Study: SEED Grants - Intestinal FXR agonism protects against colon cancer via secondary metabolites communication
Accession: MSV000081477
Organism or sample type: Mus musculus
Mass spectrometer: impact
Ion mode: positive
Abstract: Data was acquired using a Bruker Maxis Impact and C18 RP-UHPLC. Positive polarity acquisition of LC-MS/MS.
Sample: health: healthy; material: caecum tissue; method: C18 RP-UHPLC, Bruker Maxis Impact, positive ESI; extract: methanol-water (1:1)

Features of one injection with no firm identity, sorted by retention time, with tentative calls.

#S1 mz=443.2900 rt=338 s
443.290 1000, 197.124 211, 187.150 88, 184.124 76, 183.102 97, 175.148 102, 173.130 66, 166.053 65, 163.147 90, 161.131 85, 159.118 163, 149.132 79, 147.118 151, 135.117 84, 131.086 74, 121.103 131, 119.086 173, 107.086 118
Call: Best ion formula, uncertain: C24H40N2NaO4+. This ion alone may not settle the call. Estimated probability 0.51.
Peak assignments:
  107.086 = C8H11+
  119.086 = C9H11+
  131.086 = C10H11+
  135.117 = C10H15+
  147.118 = C11H15+
  149.132 = C11H17+
  175.148 = C13H19+
  183.102 = C10H15O3+
  197.124 = C8H18N2NaO2+
  443.290 = C24H40N2NaO4+ (precursor)

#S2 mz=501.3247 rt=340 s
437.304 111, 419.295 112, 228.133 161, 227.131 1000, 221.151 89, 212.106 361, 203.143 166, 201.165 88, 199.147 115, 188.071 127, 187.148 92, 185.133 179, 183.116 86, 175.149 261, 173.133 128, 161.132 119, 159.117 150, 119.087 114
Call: Best ion formula, uncertain: C22H50N2O8P+. This ion alone may not settle the call. Estimated probability 0.54.
Peak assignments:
  119.087 = C9H11+
  159.117 = C12H15+
  161.132 = C12H17+
  173.133 = C13H17+
  175.149 = C13H19+
  183.116 = C14H15+
  185.133 = C14H17+
  187.148 = C14H19+
  188.071 = C11H10NO2+
  199.147 = C15H19+
  201.165 = C15H21+
  203.143 = C14H19O+

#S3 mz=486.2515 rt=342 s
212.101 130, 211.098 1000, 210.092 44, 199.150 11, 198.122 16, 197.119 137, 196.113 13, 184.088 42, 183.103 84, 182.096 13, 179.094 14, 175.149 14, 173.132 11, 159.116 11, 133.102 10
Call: Formula candidates: C20H40NO12+ (score 0.31, explains 97%).

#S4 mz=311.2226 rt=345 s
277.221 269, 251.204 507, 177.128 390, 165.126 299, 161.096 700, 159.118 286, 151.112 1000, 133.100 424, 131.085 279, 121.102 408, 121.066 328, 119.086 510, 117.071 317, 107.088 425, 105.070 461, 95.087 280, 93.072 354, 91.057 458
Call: Best ion formula, uncertain: C18H31O4+. Estimated probability 0.80.
Peak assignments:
  95.087 = C7H11+
  105.070 = C8H9+
  117.071 = C9H9+ loss of C9H22O4
  119.086 = C9H11+ loss of C9H20O4
  121.066 = C8H9O+ loss of C10H22O3
  121.102 = C9H13+ loss of C9H18O4
  131.085 = C10H11+ loss of C8H20O4
  133.100 = C10H13+ loss of C8H18O4
  151.112 = C10H15O+ loss of C8H16O3
  159.118 = C12H15+ loss of C6H16O4
  161.096 = C11H13O+ loss of C7H18O3
  165.126 = C11H17O+ loss of C7H14O3
  177.128 = C12H17O+ loss of C6H14O3
Chance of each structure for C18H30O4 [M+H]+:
  COC(=O)C=CC(C)=CCC(O)C(C)=CCCC(C)C(C)O 0.16
  none of these 0.84

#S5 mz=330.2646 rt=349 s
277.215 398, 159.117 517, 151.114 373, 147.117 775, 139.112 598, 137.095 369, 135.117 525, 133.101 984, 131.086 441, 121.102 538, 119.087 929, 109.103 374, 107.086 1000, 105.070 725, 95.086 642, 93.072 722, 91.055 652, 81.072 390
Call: C18H36NO4+; most likely C18H32O4 as [M+NH4]+. No structure assigned. Estimated probability 0.84.
Peak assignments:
  91.055 = C7H7+
  95.086 = C7H11+
  105.070 = C8H9+
  107.086 = C8H11+
  119.087 = C9H11+
  121.102 = C9H13+
  131.086 = C10H11+ loss of C8H25NO4
  133.101 = C10H13+ loss of C8H23NO4
  135.117 = C10H15+ loss of C8H21NO4
  137.095 = C9H13O+ loss of C9H23NO3
  139.112 = C9H15O+ loss of C9H21NO3
  147.117 = C11H15+ loss of C7H21NO4
  159.117 = C12H15+ loss of C6H21NO4
  277.215 = C18H29O2+ loss of 2 H2O + NH3

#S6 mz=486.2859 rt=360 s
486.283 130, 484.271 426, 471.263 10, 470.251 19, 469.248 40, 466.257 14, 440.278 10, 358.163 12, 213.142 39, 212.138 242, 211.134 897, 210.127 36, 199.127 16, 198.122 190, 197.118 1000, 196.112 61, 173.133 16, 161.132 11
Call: Formula candidates: C28H40NO6+ (score 0.14, explains 94%).

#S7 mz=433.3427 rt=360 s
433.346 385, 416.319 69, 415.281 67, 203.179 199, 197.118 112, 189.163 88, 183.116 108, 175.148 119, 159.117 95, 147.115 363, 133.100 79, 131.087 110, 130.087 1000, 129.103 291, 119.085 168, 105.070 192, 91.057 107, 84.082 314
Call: Probably FA 20:4 amide of lysine, C26H44N2O3, as [M+H]+. Estimated probability 0.90.
Peak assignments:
  84.082 = C5H10N+
  105.070 = C8H9+
  119.085 = C9H11+
  129.103 = C6H13N2O+
  130.087 = C6H12NO2+
  133.100 = C10H13+
  147.115 = C11H15+
  159.117 = C12H15+
  175.148 = C13H19+
  183.116 = C14H15+
  189.163 = C14H21+
  197.118 = C11H17O3+
  203.179 = C15H23+
  416.319 = C26H42NO3+ loss of NH3
  433.346 = C26H45N2O3+ (precursor)

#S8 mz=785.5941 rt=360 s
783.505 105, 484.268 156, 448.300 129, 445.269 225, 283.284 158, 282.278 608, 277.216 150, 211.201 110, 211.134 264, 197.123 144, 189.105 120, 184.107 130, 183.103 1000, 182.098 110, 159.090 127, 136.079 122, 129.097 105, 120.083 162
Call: Best ion formula, uncertain: C48H81O8+. A better scan would help confirm this. Much of the strong signal is not assigned to this ion.

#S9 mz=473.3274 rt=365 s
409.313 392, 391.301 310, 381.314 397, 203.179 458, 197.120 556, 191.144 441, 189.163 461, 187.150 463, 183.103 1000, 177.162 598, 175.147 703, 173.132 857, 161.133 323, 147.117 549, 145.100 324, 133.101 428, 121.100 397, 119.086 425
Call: Composition C29H45O5+; not identified further. A better scan would help confirm this. Estimated probability 0.97.
Peak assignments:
  119.086 = C9H11+
  121.100 = C9H13+
  133.101 = C10H13+
  145.100 = C11H13+
  147.117 = C11H15+
  161.133 = C12H17+
  173.132 = C13H17+
  175.147 = C13H19+
  177.162 = C13H21+
  189.163 = C14H21+
  191.144 = C13H19O+
  203.179 = C15H23+
  381.314 = C27H41O+ loss of C2H4O4
  391.301 = C28H39O+ loss of CH6O4
  409.313 = C28H41O2+ loss of CH2O2 + H2O

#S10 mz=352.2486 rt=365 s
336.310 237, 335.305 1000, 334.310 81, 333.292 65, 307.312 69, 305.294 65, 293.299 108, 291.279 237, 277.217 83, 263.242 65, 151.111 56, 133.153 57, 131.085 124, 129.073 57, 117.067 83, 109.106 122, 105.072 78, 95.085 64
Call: Best ion formula, uncertain: C20H34NO4+. This spectrum alone may not be enough to confirm it. Much of the strong signal is not assigned to this ion.

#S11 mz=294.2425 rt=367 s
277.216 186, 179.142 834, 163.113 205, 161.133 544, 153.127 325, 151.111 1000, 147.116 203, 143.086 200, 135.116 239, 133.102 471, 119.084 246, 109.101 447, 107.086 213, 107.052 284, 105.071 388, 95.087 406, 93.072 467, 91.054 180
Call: Best ion formula, uncertain: C18H32NO2+. Estimated probability 0.66.
Peak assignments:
  91.054 = C7H7+
  95.087 = C7H11+ loss of C11H21NO2
  105.071 = C8H9+ loss of C10H23NO2
  107.086 = C8H11+ loss of C10H21NO2
  109.101 = C8H13+ loss of C10H19NO2
  119.084 = C9H11+ loss of C9H21NO2
  133.102 = C10H13+ loss of C8H19NO2
  135.116 = C10H15+ loss of C8H17NO2
  143.086 = C11H11+ loss of C7H21NO2
  147.116 = C11H15+ loss of C7H17NO2
  151.111 = C10H15O+ loss of C8H17NO
  153.127 = C10H17O+ loss of C8H15NO
  161.133 = C12H17+ loss of C6H15NO2
  163.113 = C11H15O+ loss of C7H17NO
  179.142 = C12H19O+ loss of C6H13NO
  277.216 = C18H29O2+ loss of NH3

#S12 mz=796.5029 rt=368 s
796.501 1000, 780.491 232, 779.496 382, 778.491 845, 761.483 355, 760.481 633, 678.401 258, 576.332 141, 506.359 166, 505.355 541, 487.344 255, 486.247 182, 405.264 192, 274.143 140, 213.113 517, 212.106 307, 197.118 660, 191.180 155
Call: Neutral losses: H2O to 778.491, 2 H2O to 760.481.

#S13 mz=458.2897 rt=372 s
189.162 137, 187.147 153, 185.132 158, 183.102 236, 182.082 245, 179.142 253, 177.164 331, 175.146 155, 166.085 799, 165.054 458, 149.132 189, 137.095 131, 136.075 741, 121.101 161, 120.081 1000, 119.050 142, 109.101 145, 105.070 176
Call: Formula candidates: C24H44NO5S+ (score 0.54, explains 100%); C27H40NO5+ (score 0.25, explains 100%). If C24H44NO5S+: assigned ions: 189.162 C14H21+, 187.147 C14H19+, 185.132 C14H17+, 183.102 C10H15O3+, 179.142 C12H19O+, 177.164 C13H21+, 175.146 C13H19+, 166.085 C9H12NO2+, 165.054 C9H9O3+, 149.132 C11H17+, 137.095 C9H13O+, 136.075 C8H10NO+, 121.101 C9H13+, 120.081 C8H10N+, 119.050 C8H7O+, 109.101 C8H13+, 105.070 C8H9+. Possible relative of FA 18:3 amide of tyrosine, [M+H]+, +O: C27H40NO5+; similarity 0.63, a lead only.

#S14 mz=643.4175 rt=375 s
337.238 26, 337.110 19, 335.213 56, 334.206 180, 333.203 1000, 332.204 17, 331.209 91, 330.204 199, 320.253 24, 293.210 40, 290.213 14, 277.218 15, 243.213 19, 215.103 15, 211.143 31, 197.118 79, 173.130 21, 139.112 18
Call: Best ion formula, uncertain: C36H60NaO8+. Estimated probability 0.82.
Peak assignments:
  197.118 = C11H17O3+

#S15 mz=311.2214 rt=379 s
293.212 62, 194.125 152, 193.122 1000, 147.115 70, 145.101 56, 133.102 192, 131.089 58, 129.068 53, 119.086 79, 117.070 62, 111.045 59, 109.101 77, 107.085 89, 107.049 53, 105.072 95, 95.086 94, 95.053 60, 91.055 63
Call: Best ion formula, uncertain: C18H31O4+. Estimated probability 0.54.
Peak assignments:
  91.055 = C7H7+
  95.086 = C7H11+
  107.049 = C7H7O+
  107.085 = C8H11+
  109.101 = C8H13+
  111.045 = C6H7O2+
  117.070 = C9H9+ loss of C9H22O4
  119.086 = C9H11+ loss of C9H20O4
  129.068 = C10H9+ loss of C8H22O4
  133.102 = C10H13+ loss of C8H18O4
  145.101 = C11H13+ loss of C7H18O4
  147.115 = C11H15+ loss of C7H16O4
  193.122 = C12H17O2+ loss of C6H14O2
  293.212 = C18H29O3+ loss of H2O

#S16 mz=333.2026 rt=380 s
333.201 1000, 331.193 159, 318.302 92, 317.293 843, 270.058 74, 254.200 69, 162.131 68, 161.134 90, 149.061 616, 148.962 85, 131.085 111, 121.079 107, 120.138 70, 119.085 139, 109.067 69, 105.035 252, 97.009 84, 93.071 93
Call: Best ion formula, uncertain: C18H30NaO4+. This ion alone may not settle the call.

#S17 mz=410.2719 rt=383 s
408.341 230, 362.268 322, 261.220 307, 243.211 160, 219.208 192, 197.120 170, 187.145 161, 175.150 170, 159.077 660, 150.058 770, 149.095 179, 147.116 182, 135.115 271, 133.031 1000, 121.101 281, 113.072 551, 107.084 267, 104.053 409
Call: C23H40NO3S+; most likely C23H39NO3S as [M+H]+. No structure assigned. Class: Carboxylic acids and derivatives. Estimated probability 0.90.
Peak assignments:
  104.053 = C4H10NS+
  107.084 = C8H11+
  121.101 = C9H13+
  133.031 = C5H9O2S+
  135.115 = C10H15+
  147.116 = C11H15+
  149.095 = C10H13O+
  150.058 = C5H12NO2S+
  175.150 = C10H23S+
  187.145 = C14H19+
  219.208 = C16H27+ loss of C7H13NO3S
  261.220 = C18H29O+ loss of C5H11NO2S
  362.268 = C22H36NO3+ loss of CH4S

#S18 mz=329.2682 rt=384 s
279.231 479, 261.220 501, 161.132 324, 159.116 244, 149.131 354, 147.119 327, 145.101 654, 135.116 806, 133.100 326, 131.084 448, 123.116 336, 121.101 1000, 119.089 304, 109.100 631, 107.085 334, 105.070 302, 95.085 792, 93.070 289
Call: A weak lead: FA 18:1;O2 methyl ester, C19H36O4, [M+H]+. Estimated probability 0.57.
Peak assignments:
  93.070 = C7H9+
  95.085 = C7H11+
  105.070 = C8H9+
  107.085 = C8H11+
  109.100 = C8H13+
  121.101 = C9H13+
  123.116 = C9H15+
  131.084 = C10H11+ loss of C9H26O4
  133.100 = C10H13+ loss of C9H24O4
  135.116 = C10H15+ loss of C9H22O4
  145.101 = C11H13+ loss of C8H24O4
  149.131 = C11H17+ loss of C8H20O4
  159.116 = C12H15+ loss of C7H22O4
  161.132 = C12H17+ loss of C7H20O4
  261.220 = C18H29O+ loss of CH8O3
  279.231 = C18H31O2+ loss of CH6O2

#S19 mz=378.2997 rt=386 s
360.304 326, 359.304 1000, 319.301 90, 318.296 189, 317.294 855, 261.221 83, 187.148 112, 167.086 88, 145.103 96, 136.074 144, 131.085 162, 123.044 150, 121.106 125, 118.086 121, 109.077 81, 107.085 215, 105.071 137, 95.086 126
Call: Best ion formula, uncertain: C23H40NO3+. A better scan would help confirm this.

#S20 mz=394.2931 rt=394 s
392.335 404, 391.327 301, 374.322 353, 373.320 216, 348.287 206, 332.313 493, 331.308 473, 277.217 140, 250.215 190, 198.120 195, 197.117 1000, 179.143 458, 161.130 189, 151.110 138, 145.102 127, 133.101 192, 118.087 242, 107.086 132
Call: Best ion formula, uncertain: C23H40NO4+. Estimated probability 0.56.
Peak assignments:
  107.086 = C8H11+
  133.101 = C10H13+
  145.102 = C11H13+
  151.110 = C10H15O+
  179.143 = C12H19O+
  197.117 = C11H17O3+ loss of C12H23NO
  250.215 = C16H28NO+ loss of C7H12O3
  277.217 = C18H29O2+ loss of C5H11NO2
  348.287 = C22H38NO2+ loss of CH2O2

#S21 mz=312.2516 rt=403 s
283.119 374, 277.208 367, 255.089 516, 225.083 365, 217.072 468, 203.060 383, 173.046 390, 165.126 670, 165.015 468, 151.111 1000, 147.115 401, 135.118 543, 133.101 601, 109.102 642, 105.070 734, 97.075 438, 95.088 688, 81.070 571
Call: Best ion formula, uncertain: C18H34NO3+. Much of the strong signal is not assigned to this ion.

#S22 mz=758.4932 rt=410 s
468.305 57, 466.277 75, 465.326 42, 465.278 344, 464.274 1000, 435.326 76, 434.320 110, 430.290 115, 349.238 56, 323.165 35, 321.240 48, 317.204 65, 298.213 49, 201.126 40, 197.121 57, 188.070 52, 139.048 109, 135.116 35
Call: Formula candidates: C40H73NO10P+ (score 0.19, explains 100%).

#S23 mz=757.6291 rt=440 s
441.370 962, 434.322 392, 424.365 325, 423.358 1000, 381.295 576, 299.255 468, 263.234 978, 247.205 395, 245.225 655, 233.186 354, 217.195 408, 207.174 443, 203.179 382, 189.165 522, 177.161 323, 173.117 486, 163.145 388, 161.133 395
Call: Best ion formula, uncertain: C48H85O6+. Estimated probability 0.78.
Peak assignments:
  161.133 = C12H17+
  173.117 = C9H17O3+
  177.161 = C13H21+
  189.165 = C14H21+
  203.179 = C15H23+
  207.174 = C14H23O+
  217.195 = C16H25+
  245.225 = C18H29+
  247.205 = C17H27O+
  263.234 = C18H31O+
  299.255 = C18H35O3+
  381.295 = C23H41O4+
  423.358 = C30H47O+
  441.370 = C30H49O2+

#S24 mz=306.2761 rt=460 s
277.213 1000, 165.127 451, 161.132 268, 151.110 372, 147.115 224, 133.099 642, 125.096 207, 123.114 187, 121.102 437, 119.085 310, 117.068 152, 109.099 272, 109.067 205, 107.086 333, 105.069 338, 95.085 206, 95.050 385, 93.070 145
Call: Fragments with one fitting formula: 121.102 C9H13+, 95.050 C6H7O+, 93.070 C7H9+.

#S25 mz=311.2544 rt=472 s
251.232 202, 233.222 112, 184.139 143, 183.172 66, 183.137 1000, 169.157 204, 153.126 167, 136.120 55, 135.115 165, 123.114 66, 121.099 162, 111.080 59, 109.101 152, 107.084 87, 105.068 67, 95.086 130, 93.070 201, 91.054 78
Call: Neutral losses: C2H4O2 to 251.232. Fragments with one fitting formula: 95.086 C7H11+, 93.070 C7H9+. Formula candidates: C19H35O3+ (score 0.45, explains 78%).
